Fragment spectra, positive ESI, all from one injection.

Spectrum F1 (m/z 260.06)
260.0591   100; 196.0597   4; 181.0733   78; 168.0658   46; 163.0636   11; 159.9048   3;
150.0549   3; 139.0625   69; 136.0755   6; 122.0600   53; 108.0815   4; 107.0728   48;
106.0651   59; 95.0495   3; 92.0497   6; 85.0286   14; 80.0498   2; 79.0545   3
Small ions: 168.0658 C8H10NO3+, 136.0755 C8H10NO+, 122.0600 C7H8NO+, 106.0651 C7H8N+, 92.0497 C6H6N+, 85.0286 C4H5O2+. Formula: undetermined. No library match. It comes off at 5.2 min.

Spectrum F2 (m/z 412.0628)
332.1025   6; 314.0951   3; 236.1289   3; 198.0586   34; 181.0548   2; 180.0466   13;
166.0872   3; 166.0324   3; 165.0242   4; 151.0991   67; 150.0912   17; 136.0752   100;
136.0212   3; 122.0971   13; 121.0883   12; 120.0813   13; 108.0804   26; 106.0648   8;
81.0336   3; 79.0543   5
Small ions: 150.0912 C9H12NO+, 136.0752 C8H10NO+, 108.0804 C7H10N+, 106.0648 C7H8N+. Formula: undetermined. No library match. It comes off at 4.4 min.

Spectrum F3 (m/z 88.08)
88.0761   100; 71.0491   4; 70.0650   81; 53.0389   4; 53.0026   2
Formula: undetermined. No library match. It comes off at 5.9 min.

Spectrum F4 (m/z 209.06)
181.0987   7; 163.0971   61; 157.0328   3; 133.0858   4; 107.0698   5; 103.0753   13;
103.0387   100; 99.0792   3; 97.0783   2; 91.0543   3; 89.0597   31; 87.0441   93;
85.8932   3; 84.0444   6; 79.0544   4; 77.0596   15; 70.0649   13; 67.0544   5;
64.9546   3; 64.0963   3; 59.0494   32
Small ions: 107.0698 C4H11O3+, 103.0753 C5H11O2+, 103.0387 C4H7O3+, 89.0597 C4H9O2+, 87.0441 C4H7O2+, 84.0444 C4H6NO+, 77.0596 C3H9O2+, 70.0649 C4H8N+, 59.0494 C3H7O+. Formula: undetermined. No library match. It comes off at 4.9 min.

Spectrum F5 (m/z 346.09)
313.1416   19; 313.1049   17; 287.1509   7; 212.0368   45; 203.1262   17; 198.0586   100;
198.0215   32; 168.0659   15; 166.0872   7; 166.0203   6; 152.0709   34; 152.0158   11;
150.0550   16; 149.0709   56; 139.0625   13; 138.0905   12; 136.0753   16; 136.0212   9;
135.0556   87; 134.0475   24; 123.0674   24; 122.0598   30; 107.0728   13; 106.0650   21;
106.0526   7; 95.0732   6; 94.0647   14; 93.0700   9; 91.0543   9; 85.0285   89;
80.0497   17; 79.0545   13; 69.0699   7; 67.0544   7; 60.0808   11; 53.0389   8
Small ions: 168.0659 C8H10NO3+, 152.0709 C8H10NO2+, 136.0753 C8H10NO+, 122.0598 C7H8NO+, 106.0650 C7H8N+, 94.0647 C6H8N+, 93.0700 C7H9+, 91.0543 C7H7+, 85.0285 C4H5O2+, 80.0497 C5H6N+, 79.0545 C6H7+, 69.0699 C5H9+, 67.0544 C5H7+, 60.0808 C3H10N+, 53.0389 C4H5+. Formula: undetermined. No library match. It comes off at 4.6 min.

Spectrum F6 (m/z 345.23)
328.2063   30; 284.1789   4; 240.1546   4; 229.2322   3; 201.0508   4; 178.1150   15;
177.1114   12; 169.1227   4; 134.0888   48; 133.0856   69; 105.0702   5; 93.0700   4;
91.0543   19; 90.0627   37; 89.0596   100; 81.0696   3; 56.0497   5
Tentatively heptaethylene glycol, OCCOCCOCCOCCOCCOCCOCCO (C14H30O8, [M+NH4]+). What was isolated is the M+1 isotope of that ion. Estimated probability 0.63. It comes off at 4.4 min.

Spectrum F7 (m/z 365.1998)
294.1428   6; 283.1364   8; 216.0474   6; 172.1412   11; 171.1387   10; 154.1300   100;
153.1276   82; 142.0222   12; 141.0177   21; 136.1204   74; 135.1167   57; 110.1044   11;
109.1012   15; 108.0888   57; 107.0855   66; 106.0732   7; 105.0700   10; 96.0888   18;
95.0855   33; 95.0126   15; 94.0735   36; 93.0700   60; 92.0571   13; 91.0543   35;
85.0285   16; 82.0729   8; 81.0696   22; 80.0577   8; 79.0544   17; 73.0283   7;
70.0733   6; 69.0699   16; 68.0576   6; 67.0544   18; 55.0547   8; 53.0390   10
Ion C16H30NO8+, likely [M+NH4]+ of C16H26O8; structure open. What was isolated is the M+1 isotope of that ion. Estimated probability 0.86. It comes off at 4.5 min.

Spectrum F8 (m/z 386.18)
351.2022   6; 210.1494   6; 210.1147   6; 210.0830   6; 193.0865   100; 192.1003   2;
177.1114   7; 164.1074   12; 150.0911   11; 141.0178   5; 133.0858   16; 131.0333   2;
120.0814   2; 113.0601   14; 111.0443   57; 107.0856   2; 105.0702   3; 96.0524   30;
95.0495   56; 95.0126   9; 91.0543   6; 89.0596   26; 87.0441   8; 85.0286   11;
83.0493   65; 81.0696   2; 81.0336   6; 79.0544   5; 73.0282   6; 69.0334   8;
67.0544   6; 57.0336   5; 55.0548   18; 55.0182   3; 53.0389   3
Small ions: 164.1074 C10H14NO+, 150.0911 C9H12NO+, 133.0858 C6H13O3+, 113.0601 C6H9O2+, 111.0443 C6H7O2+, 95.0495 C6H7O+, 95.0126 C5H3O2+, 91.0543 C7H7+, 89.0596 C4H9O2+, 87.0441 C4H7O2+, 85.0286 C4H5O2+, 83.0493 C5H7O+, 81.0336 C5H5O+, 73.0282 C3H5O2+, 69.0334 C4H5O+, 67.0544 C5H7+, 57.0336 C3H5O+. Formula: undetermined. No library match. It comes off at 4.5 min.

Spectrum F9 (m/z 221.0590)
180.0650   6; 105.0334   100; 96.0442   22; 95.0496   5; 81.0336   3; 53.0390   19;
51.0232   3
Small ions: 96.0442 C5H6NO+, 53.0390 C4H5+. Formula: undetermined. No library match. It comes off at 5.9 min.

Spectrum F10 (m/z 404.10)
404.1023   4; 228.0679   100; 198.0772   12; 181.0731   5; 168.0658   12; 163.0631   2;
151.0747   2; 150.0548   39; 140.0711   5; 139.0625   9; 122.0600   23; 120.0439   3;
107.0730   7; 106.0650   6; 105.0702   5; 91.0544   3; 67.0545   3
Small ions: 168.0658 C8H10NO3+, 122.0600 C7H8NO+, 106.0650 C7H8N+. Formula: undetermined. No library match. It comes off at 4.5 min.

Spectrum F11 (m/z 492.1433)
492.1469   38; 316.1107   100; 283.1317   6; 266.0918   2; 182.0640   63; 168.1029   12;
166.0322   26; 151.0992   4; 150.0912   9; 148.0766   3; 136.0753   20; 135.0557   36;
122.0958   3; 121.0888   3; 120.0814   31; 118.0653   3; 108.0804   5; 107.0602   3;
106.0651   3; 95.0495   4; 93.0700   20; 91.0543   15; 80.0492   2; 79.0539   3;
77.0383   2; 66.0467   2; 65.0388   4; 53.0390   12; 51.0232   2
Small ions: 150.0912 C9H12NO+, 136.0753 C8H10NO+, 108.0804 C7H10N+, 93.0700 C7H9+, 91.0543 C7H7+, 53.0390 C4H5+. Formula: undetermined. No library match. It comes off at 4.5 min.

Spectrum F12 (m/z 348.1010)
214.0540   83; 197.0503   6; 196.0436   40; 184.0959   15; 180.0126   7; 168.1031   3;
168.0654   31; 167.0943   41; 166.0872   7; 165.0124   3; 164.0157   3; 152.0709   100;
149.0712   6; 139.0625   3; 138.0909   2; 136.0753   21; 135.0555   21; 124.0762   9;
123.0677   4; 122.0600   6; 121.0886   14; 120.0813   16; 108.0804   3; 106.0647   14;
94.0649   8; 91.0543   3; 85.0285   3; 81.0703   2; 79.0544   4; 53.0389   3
Small ions: 168.0654 C8H10NO3+, 152.0709 C8H10NO2+, 136.0753 C8H10NO+, 124.0762 C7H10NO+, 122.0600 C7H8NO+, 106.0647 C7H8N+, 94.0649 C6H8N+. Formula: undetermined. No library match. It comes off at 4.7 min.

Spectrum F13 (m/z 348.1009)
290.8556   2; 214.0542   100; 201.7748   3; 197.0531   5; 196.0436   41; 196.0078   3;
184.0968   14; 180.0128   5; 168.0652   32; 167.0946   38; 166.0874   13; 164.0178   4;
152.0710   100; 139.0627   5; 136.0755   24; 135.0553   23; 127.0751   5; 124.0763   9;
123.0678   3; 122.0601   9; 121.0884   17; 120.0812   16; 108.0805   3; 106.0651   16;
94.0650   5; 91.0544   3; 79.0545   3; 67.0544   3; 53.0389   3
Small ions: 168.0652 C8H10NO3+, 152.0710 C8H10NO2+, 136.0755 C8H10NO+, 127.0751 C7H11O2+, 122.0601 C7H8NO+, 120.0812 C8H10N+, 106.0651 C7H8N+, 94.0650 C6H8N+. Formula: undetermined. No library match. It comes off at 5.3 min.

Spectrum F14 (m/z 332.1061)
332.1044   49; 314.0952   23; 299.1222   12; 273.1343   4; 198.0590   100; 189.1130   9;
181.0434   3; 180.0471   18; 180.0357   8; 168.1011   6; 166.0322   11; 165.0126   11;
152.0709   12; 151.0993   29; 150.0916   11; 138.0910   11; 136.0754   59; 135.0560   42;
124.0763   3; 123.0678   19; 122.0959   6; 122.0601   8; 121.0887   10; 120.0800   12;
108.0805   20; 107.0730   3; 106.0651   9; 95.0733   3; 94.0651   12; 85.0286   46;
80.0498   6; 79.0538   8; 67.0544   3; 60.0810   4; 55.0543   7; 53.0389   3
Small ions: 152.0709 C8H10NO2+, 150.0916 C9H12NO+, 138.0910 C8H12NO+, 136.0754 C8H10NO+, 122.0959 C8H12N+, 122.0601 C7H8NO+, 108.0805 C7H10N+, 106.0651 C7H8N+, 94.0651 C6H8N+, 85.0286 C4H5O2+, 80.0498 C5H6N+, 79.0538 C6H7+, 55.0543 C4H7+. Formula: undetermined. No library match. It comes off at 5.3 min.

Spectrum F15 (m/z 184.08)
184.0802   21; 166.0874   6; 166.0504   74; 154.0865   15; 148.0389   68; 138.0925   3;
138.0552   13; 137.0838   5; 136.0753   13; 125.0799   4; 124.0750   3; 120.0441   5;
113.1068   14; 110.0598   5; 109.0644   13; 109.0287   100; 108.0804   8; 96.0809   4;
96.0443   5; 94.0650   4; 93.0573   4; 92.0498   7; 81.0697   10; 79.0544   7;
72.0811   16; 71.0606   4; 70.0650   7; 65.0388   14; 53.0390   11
Small ions: 136.0753 C8H10NO+, 113.1068 C6H13N2+, 110.0598 C6H8NO+, 109.0644 C7H9O+, 108.0804 C7H10N+, 92.0498 C6H6N+, 81.0697 C6H9+, 79.0544 C6H7+, 72.0811 C4H10N+, 70.0650 C4H8N+, 65.0388 C5H5+, 53.0390 C4H5+. Formula: undetermined. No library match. It comes off at 5.3 min.

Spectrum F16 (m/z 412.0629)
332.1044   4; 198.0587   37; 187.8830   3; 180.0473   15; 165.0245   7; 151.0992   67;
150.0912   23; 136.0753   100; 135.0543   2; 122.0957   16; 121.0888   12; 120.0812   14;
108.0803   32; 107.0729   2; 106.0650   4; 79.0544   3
Small ions: 150.0912 C9H12NO+, 136.0753 C8H10NO+, 120.0812 C8H10N+, 108.0803 C7H10N+. Formula: undetermined. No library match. It comes off at 4.9 min.

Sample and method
Organism or sample type: Homo sapiens
Acquired on: Q Exactive
Preparation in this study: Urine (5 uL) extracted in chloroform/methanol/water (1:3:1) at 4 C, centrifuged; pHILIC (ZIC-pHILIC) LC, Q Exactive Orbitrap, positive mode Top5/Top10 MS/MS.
Method: pHILIC, Q Exactive, positive mode MS/MS
Clinical group: resistant hypertension patients
Material: urine
Extract: chloroform/methanol/water (1:3:1)
Smoking: NonSmoker
Project: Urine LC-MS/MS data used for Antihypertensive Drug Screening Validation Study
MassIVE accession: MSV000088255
